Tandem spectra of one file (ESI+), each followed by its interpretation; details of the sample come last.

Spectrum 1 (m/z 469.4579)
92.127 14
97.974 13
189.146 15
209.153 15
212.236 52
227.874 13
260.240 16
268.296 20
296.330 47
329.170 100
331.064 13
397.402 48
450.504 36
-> Ion formula probably C30H61O3+. A better scan would help confirm this. tR 61.5 min.

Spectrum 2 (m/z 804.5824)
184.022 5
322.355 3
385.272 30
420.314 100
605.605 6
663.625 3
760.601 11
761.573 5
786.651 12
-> Ion formula probably C47H83NO7P+. tR 60.5 min.
Annotated peaks: m/z 385.272 C25H37O3+; m/z 760.601 C46H83NO5P+

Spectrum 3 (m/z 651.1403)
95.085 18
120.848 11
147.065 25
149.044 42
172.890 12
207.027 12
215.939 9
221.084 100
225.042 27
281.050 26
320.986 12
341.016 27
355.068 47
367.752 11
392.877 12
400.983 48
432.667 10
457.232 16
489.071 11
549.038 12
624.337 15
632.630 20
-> Fragments with one fitting formula: 149.044 C5H9O5+, 95.085 C7H11+. tR 61.5 min.

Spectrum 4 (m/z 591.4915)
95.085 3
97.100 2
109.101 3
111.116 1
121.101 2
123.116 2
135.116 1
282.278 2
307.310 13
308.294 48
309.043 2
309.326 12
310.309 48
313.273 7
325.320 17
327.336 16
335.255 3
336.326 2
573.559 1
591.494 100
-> Ion formula probably C35H68NaO5+. Much of the strong signal is not assigned to this ion. tR 61.2 min.

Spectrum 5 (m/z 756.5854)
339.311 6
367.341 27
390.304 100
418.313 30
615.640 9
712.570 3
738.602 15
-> Ion formula probably C43H83NO7P+. A better scan would help confirm this. tR 60.6 min.

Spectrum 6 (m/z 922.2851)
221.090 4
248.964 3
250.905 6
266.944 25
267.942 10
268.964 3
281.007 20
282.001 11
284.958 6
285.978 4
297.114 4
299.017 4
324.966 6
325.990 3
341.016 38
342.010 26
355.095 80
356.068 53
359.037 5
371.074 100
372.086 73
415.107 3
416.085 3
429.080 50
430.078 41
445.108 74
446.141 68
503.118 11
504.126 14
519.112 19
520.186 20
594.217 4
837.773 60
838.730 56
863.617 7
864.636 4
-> Likely siloxane background ion. A better scan would help confirm this. tR 61.9 min.

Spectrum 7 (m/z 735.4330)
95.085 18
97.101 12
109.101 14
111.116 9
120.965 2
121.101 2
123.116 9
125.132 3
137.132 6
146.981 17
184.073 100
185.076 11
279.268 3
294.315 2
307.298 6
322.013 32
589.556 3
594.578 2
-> Fragments with one fitting formula: 137.132 C10H17+, 123.116 C9H15+, 111.116 C8H15+, 109.101 C8H13+, 97.101 C7H13+, 95.085 C7H11+. tR 61.2 min.

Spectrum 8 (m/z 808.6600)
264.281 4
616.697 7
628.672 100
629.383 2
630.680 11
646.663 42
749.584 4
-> Likely formula C48H89NO8 ([M+H]+, ion C48H90NO8+). Class: Sphingolipids. A better scan would help confirm this. tR 60.5 min.
Annotated peaks: m/z 628.672 C44H86N+

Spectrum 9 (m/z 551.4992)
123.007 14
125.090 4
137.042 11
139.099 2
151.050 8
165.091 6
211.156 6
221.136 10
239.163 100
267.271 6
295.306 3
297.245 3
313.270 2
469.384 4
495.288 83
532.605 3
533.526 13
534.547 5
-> Ion formula probably C35H67O4+. A better scan would help confirm this. tR 61.2 min.

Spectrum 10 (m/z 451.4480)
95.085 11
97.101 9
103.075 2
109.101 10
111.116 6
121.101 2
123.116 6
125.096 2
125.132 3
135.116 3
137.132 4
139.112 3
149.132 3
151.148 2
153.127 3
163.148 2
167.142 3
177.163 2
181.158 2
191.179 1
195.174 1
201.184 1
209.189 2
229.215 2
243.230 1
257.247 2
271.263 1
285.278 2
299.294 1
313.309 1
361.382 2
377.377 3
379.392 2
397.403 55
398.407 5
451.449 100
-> Formula candidates: C30H59O2+ (score 0.89, explains 95%). If C30H59O2+: fragments: 397.403 C26H53O2+, 379.392 C26H51O+, 377.377 C26H49O+, 167.142 C11H19O+, 163.148 C12H19+, 153.127 C10H17O+, 149.132 C11H17+, 139.112 C9H15O+, 137.132 C10H17+, 135.116 C10H15+, 125.132 C9H17+, 125.096 C8H13O+, 123.116 C9H15+, 111.116 C8H15+, 109.101 C8H13+, 103.075 C5H11O2+, 97.101 C7H13+, 95.085 C7H11+. tR 61.4 min.

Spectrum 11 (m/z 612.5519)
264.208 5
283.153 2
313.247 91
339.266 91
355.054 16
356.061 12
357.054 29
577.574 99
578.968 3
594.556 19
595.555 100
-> Ion formula probably C37H74NO5+. A better scan would help confirm this. Much of the strong signal is not assigned to this ion. tR 61.3 min.

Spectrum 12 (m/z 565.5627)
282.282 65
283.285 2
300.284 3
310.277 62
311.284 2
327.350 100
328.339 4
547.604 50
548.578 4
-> Ion formula C36H73N2O2+; adduct and structure open. A better scan would help confirm this. tR 60.3 min.

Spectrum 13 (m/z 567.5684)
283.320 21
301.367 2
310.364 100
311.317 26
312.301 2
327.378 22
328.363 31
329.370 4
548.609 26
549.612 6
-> Ion formula probably C36H73N2O2+. The selected precursor is its M+2 isotope peak. tR 60.4 min.

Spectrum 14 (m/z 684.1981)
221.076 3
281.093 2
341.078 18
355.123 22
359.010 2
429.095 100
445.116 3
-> Likely siloxane background ion. A better scan would help confirm this. tR 61.2 min.

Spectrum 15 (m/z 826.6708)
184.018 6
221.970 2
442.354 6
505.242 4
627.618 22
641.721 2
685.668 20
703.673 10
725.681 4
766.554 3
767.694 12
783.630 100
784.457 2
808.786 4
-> Tentatively the lipid HexCer 42:1;O4 (C48H93NO10, [M+H-H2O]+). A better scan would help confirm this. tR 60.5 min.
Annotated peaks: m/z 685.668 C43H89O5+; m/z 783.630 C46H87O9+

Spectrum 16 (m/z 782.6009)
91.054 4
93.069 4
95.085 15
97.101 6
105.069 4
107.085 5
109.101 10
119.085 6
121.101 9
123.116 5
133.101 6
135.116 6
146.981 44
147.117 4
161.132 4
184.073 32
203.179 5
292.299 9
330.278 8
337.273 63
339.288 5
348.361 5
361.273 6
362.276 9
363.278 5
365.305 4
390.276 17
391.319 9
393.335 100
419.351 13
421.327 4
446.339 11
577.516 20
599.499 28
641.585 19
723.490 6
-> Ion formula probably C45H85NO7P+. Class: Glycerophospholipids. A better scan would help confirm this. tR 61.6 min.
Annotated peaks: m/z 93.069 C7H9+; m/z 95.085 C7H11+; m/z 97.101 C7H13+; m/z 105.069 C8H9+; m/z 107.085 C8H11+; m/z 109.101 C8H13+; m/z 119.085 C9H11+; m/z 121.101 C9H13+; m/z 123.116 C9H15+; m/z 133.101 C10H13+; m/z 135.116 C10H15+; m/z 147.117 C11H15+; m/z 184.073 C5H15NO4P+; m/z 203.179 C15H23+; m/z 292.299 C20H38N+; m/z 330.278 C22H36NO+; m/z 337.273 C21H37O3+; m/z 339.288 C21H39O3+; m/z 348.361 C24H46N+; m/z 361.273 C23H37O3+; m/z 365.305 C23H41O3+; m/z 390.276 C20H41NO4P+; m/z 391.319 C25H43O3+; m/z 393.335 C25H45O3+; m/z 419.351 C27H47O3+; m/z 446.339 C24H49NO4P+; m/z 577.516 C37H69O4+; m/z 641.585 C43H77O3+

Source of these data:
Organism: Homo sapiens
MS platform: LTQ Orbitrap Velos
Preparation in this study: MPLEx chloroform/methanol extraction; lipid (organic) phase dried and analysed by LC-MS/MS in positive mode on an LTQ Orbitrap Velos.
Run details: method: lipidomics, positive mode; time: 7 hours; treatment: MERS-CoV delta4b mutant infection; material: Calu-3 2B4 cells
Project: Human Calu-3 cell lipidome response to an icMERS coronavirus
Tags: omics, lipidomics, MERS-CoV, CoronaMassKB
